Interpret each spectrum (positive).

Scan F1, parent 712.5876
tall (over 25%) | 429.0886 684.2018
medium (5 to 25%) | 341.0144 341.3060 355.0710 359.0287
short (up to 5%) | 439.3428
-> Reads as siloxane background ion. RT 8.0 min.

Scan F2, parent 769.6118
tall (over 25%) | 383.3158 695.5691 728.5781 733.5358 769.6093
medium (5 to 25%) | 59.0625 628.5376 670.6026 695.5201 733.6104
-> Ion formula probably C47H81N2O6+. Another ion of the same compound would help confirm this. RT 8.4 min.

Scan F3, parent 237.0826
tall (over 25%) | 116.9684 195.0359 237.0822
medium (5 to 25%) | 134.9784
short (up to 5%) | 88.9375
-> Likely calcium adduct ion: CaC8H21O3S+. RT 7.9 min.

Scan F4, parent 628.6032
tall (over 25%) | 605.5328 628.6025 [C42H78NO2+ (precursor)]
medium (5 to 25%) | 262.2532 [C18H32N+] 264.2690 [C18H34N+] 337.2736 610.5932 [C42H76NO+ loss of H2O]
short (up to 5%) | 250.2527 [C17H32N+] 280.2640 [C18H34NO+] 282.2792 [C18H36NO+] 598.5916 [C41H76NO+ loss of CH2O]
-> Composition C42H78NO2+; not identified further. RT 8.1 min.

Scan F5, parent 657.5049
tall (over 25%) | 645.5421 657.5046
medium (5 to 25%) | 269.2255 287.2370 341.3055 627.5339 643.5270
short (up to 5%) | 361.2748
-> Ion formula probably C39H70NaO6+. Another ion of the same compound would help confirm this. Some main peaks are unassigned, so the spectrum may be mixed. RT 8.0 min.

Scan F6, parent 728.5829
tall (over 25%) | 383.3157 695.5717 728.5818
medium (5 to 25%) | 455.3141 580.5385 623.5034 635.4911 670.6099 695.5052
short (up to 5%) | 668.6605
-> Ion formula probably C45H78NO6+. This scan alone may not settle the call. RT 8.4 min.

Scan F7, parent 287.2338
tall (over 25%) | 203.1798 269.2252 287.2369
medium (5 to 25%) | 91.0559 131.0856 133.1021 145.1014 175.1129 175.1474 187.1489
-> No confident match or formula. RT 8.1 min.

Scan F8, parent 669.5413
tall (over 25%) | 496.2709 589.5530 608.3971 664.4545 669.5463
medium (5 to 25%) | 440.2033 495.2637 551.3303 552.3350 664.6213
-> Ion formula probably C43H73O5+. This scan alone may not settle the call. Some main peaks are unassigned, so the spectrum may be mixed. RT 7.7 min.

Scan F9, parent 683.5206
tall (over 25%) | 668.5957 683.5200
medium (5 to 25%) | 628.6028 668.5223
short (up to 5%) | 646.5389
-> Composition C41H72NaO6+; not identified further. Another ion of the same compound would help confirm this. Some main peaks are unassigned, so the spectrum may be mixed. RT 8.1 min.

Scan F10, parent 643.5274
tall (over 25%) | 643.5256 [C39H72NaO5+ (precursor)]
medium (5 to 25%) | 339.2909 [C21H39O3+] 603.5342
short (up to 5%) | 337.2750 [C21H37O3+] 341.3051 [C21H41O3+] 638.5712 641.4928
-> Ion formula probably C39H72NaO5+. RT 8.0 min.

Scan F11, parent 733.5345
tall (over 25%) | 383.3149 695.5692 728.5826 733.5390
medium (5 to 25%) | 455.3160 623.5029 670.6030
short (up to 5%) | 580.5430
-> Ion formula probably C45H74NaO6+. Another ion of the same compound would help confirm this. Some main peaks are unassigned, so the spectrum may be mixed. RT 8.4 min.

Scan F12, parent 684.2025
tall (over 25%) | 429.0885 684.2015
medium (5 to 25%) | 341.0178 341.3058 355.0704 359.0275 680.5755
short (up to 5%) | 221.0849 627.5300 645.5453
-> Reads as siloxane background ion. This scan alone may not settle the call. RT 8.0 min.

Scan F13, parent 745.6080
tall (over 25%) | 407.3154 [C25H43O4+] 599.5024 704.5810 [C43H78NO6+ loss of C2H3N] 745.5988
medium (5 to 25%) | 59.0630 405.3002 [C25H41O4+] 409.3282 [C20H45N2O6+] 604.5374 687.5530 [C43H75O6+ loss of C2H6N2]
-> Ion formula probably C45H81N2O6+. Another ion of the same compound would help confirm this. RT 8.2 min.

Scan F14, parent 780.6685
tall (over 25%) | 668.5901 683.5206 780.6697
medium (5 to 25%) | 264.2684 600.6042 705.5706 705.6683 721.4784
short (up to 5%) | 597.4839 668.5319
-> Ion formula probably C47H90NO7+. This scan alone may not settle the call. RT 8.1 min.

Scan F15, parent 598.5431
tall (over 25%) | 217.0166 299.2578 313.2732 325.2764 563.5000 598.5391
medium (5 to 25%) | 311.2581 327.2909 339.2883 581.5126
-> Composition C36H72NO5+; not identified further. RT 7.7 min.

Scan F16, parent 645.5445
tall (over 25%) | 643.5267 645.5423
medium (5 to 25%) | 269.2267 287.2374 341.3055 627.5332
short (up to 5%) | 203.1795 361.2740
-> Ion formula probably C41H73O5+. RT 8.0 min.

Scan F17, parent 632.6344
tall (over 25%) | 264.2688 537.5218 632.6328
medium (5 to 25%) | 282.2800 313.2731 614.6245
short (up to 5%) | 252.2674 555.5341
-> Ion formula probably C42H82NO2+. This scan alone may not settle the call. RT 8.4 min.

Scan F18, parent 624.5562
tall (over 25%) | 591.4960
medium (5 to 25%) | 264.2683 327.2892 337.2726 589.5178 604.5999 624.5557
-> Composition C38H74NO5+; not identified further. Some main peaks are unassigned, so the spectrum may be mixed. RT 7.9 min.

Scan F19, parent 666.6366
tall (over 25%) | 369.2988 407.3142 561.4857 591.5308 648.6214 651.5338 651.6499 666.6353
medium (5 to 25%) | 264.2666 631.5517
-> Ion formula probably C42H84NO4+. This scan alone may not settle the call. RT 8.2 min.

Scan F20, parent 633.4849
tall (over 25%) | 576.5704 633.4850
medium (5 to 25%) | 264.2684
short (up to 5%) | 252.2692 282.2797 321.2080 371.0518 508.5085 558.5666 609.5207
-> Composition C37H70KO5+; not identified further. Another ion of the same compound would help confirm this. RT 8.0 min.

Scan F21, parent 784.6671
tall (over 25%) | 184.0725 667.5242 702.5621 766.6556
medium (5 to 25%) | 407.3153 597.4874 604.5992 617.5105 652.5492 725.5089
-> Mass differences fit H2O to 766.6556. RT 7.9 min.

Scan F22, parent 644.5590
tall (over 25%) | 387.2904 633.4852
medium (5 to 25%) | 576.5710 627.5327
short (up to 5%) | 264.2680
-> Ion formula probably C41H74NO4+. This scan alone may not settle the call. RT 8.0 min.

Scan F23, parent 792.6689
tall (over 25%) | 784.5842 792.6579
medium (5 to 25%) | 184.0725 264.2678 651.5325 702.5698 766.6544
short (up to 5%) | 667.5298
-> Ion formula probably C48H90NO7+. This scan alone may not settle the call. RT 7.9 min.

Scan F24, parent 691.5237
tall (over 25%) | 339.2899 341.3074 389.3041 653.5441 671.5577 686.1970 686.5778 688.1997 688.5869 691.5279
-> Ion formula probably C43H72NaO5+. Another ion of the same compound would help confirm this. Some main peaks are unassigned, so the spectrum may be mixed. RT 8.0 min.

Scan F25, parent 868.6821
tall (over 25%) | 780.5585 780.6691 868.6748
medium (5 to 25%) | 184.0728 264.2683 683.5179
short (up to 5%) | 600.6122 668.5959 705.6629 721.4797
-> Ion formula probably C50H95NO8P+. This scan alone may not settle the call. RT 8.1 min.

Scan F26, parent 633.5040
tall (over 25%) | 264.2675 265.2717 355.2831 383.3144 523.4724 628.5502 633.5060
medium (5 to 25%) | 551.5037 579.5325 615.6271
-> Ion formula probably C37H70NaO6+. RT 8.3 min.

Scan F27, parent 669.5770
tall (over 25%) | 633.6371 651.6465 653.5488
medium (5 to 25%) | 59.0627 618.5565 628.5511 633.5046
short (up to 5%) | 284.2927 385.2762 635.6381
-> Ion formula probably C39H77N2O6+. Another ion of the same compound would help confirm this. RT 8.3 min.

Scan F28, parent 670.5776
tall (over 25%) | 381.2990 [C23H41O4+] 383.3167 [C23H43O4+] 385.2724 [C25H37O3+] 549.4858 [C35H65O4+ loss of C8H11N] 650.6473 654.5698 668.6557
medium (5 to 25%) | 355.2833 [C21H39O4+] 577.5201 [C37H69O4+ loss of C6H7N] 632.6414
-> Ion formula probably C43H76NO4+. RT 8.4 min.

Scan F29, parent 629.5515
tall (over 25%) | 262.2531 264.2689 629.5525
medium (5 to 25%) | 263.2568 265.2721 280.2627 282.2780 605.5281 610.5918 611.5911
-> Ion formula probably C37H74NO6+. What was isolated is the M+1 isotope of that ion. RT 8.1 min.

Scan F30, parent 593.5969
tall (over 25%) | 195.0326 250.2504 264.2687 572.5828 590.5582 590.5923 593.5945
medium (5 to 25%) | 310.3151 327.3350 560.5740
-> Ion formula probably C38H77N2O2+. This scan alone may not settle the call. RT 8.2 min.

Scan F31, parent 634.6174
tall (over 25%) | 262.2534 [C18H32N+] 616.5997 [C41H78NO2+ loss of H2O]
medium (5 to 25%) | 250.2530 [C17H32N+] 264.2690 [C18H34N+] 265.2739 280.2647 [C18H34NO+] 598.5934 [C41H76NO+ loss of 2 H2O]
-> Ion C41H80NO3+, likely [M+H]+ of C41H79NO3; structure open. Likely class: Sphingolipids. RT 8.3 min.

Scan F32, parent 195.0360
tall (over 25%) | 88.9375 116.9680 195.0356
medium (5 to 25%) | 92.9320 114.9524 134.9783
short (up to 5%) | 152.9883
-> Reads as inorganic or metal-containing ion. RT 7.9 min.

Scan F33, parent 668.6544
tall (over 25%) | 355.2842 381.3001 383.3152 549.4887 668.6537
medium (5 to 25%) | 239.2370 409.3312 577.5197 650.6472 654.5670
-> Ion formula probably C42H86NO4+. Some main peaks are unassigned, so the spectrum may be mixed. RT 8.4 min.

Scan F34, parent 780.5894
tall (over 25%) | 389.3055 [C25H41O3+] 748.6232 780.5902 [C45H83NO7P+ (precursor)]
medium (5 to 25%) | 184.0731 392.2926 639.5706 [C43H75O3+ loss of C2H8NO4P]
short (up to 5%) | 361.2751 [C23H37O3+] 512.3152 [C27H47NO6P+] 721.5084
-> Composition C45H83NO7P+; not identified further. Likely class: Glycerophospholipids. RT 7.7 min.

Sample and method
Species: Rattus norvegicus
Study design: Rats received bilateral rotator cuff tears of the supraspinatus muscle. Muscle lipidomes were profiled at 0, 10, 30 and 60 days after surgery to follow changes over time.
Preparation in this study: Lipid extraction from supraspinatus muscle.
This injection: setting: left shoulder; time: 30 days after surgery; material: supraspinatus muscle; health: rotator cuff tear
Data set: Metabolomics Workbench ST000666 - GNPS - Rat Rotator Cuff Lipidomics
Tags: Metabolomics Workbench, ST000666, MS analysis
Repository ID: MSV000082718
